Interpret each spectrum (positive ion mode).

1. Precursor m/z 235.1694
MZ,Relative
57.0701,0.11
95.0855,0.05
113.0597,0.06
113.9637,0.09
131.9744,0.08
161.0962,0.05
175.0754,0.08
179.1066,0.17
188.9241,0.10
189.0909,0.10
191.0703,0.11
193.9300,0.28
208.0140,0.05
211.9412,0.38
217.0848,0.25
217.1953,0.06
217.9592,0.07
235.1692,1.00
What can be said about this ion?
The ion is C15H23O2+. This scan alone may not settle the call. RT = 0.8 min

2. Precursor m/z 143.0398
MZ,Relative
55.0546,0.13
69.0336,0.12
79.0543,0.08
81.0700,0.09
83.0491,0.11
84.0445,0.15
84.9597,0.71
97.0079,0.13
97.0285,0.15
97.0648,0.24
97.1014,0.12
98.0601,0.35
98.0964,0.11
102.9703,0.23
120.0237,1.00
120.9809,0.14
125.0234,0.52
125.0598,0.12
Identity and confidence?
Low-mass fragments fit 98.0601 C5H8NO+, 97.0648 C6H9O+, 84.0445 C4H6NO+, 83.0491 C5H7O+, 81.0700 C6H9+, 79.0543 C6H7+, 69.0336 C4H5O+. No formula scored well. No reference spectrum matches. RT = 0.8 min

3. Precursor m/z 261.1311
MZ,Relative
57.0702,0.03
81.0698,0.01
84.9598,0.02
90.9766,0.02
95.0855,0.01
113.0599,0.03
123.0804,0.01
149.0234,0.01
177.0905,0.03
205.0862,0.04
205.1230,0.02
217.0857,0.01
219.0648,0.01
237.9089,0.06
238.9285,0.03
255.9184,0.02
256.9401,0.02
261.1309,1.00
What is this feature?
The ion is C10H22NaO6+. Another ion of the same compound would help confirm this. RT = 0.8 min

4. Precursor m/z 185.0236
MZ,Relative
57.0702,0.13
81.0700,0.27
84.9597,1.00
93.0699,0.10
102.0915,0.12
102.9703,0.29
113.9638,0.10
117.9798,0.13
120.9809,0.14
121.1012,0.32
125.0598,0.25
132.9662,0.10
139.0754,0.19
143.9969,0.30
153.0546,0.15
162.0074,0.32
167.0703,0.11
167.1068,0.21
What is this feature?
Best ion formula, uncertain: C11H5O3+. Possibly formed in the source. Much of the strong signal is not assigned to this ion. RT = 0.8 min

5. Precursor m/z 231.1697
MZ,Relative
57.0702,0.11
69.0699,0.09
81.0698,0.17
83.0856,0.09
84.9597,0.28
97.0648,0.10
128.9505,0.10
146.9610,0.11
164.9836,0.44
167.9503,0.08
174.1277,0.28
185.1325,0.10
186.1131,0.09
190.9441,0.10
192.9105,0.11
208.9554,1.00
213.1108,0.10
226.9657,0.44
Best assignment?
The ion is C11H23N2O3+. This scan alone may not settle the call. Much of the strong signal is not assigned to this ion. RT = 0.8 min

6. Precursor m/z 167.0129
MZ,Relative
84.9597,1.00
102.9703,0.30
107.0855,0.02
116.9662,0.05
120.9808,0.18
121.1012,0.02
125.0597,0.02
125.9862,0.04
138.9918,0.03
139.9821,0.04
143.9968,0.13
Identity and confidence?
Reads as inorganic or metal-containing ion. Estimated probability 0.80. RT = 0.8 min

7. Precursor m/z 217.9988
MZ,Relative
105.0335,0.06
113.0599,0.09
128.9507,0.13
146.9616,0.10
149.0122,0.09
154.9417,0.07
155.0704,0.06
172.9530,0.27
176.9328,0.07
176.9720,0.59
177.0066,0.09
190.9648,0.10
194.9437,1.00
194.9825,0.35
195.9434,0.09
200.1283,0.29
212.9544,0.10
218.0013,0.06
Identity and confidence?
Reads as inorganic or metal-containing ion. Estimated probability 0.80. RT = 0.8 min

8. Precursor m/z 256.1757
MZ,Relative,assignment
57.0702,0.25,C4H9+
69.0700,0.14,C5H9+
71.0856,0.14,C5H11+
81.0699,0.17,C6H9+
83.0856,0.19,C6H11+
89.0597,1.00,C4H9O2+
95.0856,0.19,C7H11+
97.1012,0.15,C7H13+
109.1014,0.11,C8H13+
121.1012,0.10,C9H13+
133.0860,0.62,C6H13O3+
135.1173,0.11,
149.1324,0.13,
177.1130,0.10,C8H17O4+ loss of C2H9NO2
195.1380,0.16,
232.9284,0.27,
239.1488,0.93,C10H23O6+ loss of NH3
250.9386,0.17,
What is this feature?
Best ion formula, uncertain: C10H26NO6+. Estimated probability 0.61. RT = 0.8 min.
Chance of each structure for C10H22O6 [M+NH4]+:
- pentaethylene glycol, OCCOCCOCCOCCOCCO (0.32)
- not listed (0.68)

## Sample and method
MS platform: Q Exactive
Method: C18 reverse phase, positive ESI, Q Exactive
Run type: blank
Dataset: Chemical and Genetic Fungal Diversity
